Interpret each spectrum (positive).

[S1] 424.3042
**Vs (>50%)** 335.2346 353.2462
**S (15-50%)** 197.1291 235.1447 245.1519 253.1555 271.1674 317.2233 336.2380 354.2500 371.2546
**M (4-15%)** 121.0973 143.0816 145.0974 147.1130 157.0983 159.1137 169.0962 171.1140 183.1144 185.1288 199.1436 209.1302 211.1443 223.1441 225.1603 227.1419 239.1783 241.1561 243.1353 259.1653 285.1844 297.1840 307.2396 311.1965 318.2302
Ion formula probably C24H42NO5+. This ion alone may not settle the call. Much of the strong signal is not assigned to this ion. Observed at 308 s.

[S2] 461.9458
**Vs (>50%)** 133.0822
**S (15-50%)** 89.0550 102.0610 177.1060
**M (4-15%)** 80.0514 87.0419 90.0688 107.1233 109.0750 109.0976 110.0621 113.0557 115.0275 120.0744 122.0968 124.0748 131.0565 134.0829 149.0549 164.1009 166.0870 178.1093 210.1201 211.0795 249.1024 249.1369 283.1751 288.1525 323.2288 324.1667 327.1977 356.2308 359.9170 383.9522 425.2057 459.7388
Small ions: 122.0968 C8H12N+, 109.0750 C6H9N2+. Observed at 258 s.

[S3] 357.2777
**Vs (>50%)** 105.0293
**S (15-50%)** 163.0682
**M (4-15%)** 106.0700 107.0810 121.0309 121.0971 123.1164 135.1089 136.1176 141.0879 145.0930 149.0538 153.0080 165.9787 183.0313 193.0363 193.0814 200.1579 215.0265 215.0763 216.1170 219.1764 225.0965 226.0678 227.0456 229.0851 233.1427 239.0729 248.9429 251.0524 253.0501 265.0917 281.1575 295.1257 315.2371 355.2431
Small ions: 123.1164 C9H15+, 121.0971 C4H13N2O2+, 107.0810 C3H11N2O2+. Observed at 314 s.

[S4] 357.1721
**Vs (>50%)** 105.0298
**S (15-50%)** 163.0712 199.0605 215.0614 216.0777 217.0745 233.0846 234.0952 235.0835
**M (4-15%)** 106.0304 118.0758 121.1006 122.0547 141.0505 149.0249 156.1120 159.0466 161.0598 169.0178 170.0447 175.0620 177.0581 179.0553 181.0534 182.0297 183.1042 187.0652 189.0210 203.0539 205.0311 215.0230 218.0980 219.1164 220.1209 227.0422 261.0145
Small ions: 156.1120 C7H14N3O+, 121.1006 C9H13+. Observed at 208 s.

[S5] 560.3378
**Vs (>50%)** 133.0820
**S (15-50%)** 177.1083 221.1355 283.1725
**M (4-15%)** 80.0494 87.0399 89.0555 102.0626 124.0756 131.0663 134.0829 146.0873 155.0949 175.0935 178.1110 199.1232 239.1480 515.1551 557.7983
Small ions: 124.0756 C7H10NO+, 80.0494 C5H6N+. Observed at 247 s.

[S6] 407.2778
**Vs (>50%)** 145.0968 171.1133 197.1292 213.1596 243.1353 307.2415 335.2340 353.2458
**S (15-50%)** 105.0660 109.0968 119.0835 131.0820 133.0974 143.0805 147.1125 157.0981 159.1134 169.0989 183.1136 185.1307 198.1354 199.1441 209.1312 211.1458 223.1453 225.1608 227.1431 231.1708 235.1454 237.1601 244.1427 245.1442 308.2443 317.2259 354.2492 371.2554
Mass differences fit 3 H2O to 353.2458. Ion formula C24H39O5+; adduct and structure open. A better scan would help confirm this. Much of the strong signal is not assigned to this ion. Observed at 310 s.

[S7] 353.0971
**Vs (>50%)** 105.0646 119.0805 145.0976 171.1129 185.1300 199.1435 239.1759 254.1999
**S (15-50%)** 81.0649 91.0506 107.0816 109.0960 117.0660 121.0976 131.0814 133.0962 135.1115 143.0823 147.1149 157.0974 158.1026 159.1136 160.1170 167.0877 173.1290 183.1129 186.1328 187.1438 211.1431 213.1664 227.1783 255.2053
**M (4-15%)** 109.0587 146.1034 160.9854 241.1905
Small ions: 133.0962 C5H13N2O2+, 131.0814 C5H11N2O2+, 119.0805 C4H11N2O2+. Observed at 330 s.

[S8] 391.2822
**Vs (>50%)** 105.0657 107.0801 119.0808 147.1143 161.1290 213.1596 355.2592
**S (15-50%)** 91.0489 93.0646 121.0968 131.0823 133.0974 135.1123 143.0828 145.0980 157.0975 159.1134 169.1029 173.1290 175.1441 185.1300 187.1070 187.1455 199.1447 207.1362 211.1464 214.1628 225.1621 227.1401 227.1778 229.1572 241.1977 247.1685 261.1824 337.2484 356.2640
Ion formula probably C24H39O4+. This ion alone may not settle the call. Much of the strong signal is not assigned to this ion. Observed at 303 s.

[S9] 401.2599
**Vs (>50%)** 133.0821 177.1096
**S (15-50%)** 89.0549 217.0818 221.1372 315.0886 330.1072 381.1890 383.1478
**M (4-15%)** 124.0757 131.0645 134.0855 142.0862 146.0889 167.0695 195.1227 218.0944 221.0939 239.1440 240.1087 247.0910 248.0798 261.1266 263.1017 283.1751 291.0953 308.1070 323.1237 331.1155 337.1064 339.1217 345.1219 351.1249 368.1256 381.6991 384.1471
Small ions: 142.0862 C7H12NO2+, 124.0757 C7H10NO+. Observed at 228 s.

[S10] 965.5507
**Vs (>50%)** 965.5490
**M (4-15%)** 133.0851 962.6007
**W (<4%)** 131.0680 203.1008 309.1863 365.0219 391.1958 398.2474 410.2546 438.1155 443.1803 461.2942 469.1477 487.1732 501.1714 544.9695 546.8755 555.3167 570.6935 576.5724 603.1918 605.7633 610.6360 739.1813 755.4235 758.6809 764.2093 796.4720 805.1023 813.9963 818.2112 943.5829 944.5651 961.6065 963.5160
Ion formula probably C42H86NaO22+. This ion alone may not settle the call. Observed at 241 s.

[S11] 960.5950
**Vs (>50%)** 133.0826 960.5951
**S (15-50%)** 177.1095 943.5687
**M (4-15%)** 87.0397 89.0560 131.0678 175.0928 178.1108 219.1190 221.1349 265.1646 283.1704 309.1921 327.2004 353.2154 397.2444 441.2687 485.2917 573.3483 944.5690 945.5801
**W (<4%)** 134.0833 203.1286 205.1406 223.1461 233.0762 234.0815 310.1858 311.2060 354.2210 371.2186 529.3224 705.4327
Mass differences fit NH3 to 943.5687. Ion formula probably C42H90NO22+. A better scan would help confirm this. Observed at 239 s.

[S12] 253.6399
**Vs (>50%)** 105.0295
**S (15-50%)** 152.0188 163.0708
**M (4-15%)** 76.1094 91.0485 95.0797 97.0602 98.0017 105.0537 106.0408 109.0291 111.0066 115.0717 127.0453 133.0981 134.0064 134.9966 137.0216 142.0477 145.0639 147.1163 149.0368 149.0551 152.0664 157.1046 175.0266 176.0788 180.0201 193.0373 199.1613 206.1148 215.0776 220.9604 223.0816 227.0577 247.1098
No confident match or formula. Observed at 305 s.

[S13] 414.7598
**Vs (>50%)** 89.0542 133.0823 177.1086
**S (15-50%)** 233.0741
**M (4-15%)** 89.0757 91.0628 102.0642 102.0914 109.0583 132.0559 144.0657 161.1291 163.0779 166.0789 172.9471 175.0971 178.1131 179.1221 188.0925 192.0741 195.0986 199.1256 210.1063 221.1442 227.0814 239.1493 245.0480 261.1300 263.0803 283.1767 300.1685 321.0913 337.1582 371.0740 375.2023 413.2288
Small ions: 144.0657 C6H10NO3+, 102.0914 C5H12NO+. Observed at 232 s.

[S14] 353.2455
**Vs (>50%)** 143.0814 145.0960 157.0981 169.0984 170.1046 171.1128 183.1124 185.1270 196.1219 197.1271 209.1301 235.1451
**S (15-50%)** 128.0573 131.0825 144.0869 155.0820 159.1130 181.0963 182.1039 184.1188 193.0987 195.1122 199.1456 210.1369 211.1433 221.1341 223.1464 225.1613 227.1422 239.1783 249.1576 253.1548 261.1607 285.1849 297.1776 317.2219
Ion formula C24H33O2+; adduct and structure open. May be an in-source fragment. Much of the strong signal is not assigned to this ion. Observed at 307 s.

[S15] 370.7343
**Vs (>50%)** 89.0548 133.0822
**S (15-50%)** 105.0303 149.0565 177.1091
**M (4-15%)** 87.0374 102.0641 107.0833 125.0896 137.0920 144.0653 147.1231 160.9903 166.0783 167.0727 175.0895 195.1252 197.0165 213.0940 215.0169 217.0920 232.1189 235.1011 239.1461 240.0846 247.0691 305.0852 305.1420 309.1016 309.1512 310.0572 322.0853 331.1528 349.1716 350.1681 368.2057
Small ions: 147.1231 C5H15N4O+, 144.0653 C6H10NO3+. Observed at 225 s.

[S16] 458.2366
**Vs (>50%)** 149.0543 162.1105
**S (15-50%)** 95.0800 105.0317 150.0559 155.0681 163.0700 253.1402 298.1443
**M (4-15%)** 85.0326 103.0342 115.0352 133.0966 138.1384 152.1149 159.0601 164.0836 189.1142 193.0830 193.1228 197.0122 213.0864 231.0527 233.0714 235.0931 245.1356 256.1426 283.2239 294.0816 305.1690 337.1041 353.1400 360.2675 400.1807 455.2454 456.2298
Small ions: 133.0966 C5H13N2O2+. Observed at 336 s.

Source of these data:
Source: Homo sapiens
Mass spectrometer: maXis
Study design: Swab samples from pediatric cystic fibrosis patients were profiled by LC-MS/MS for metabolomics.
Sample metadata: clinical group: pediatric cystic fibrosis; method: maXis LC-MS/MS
Dataset: Pediatric CF samples
